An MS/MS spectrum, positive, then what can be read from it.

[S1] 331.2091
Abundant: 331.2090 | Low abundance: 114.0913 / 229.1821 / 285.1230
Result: Composition C15H32NaO6+; not identified further. This ion alone may not settle the call. Observed at 8.1 min.

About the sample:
Source given for the study: environmental samples
Acquired on: Q Exactive
Study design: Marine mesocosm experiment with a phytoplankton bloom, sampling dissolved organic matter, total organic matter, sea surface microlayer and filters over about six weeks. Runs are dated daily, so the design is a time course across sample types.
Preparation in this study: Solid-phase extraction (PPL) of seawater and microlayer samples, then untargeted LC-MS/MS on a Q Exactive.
Extract: solid-phase extraction (PPL)
Setting: seaspray mesocosm
Material: total organic matter
Study: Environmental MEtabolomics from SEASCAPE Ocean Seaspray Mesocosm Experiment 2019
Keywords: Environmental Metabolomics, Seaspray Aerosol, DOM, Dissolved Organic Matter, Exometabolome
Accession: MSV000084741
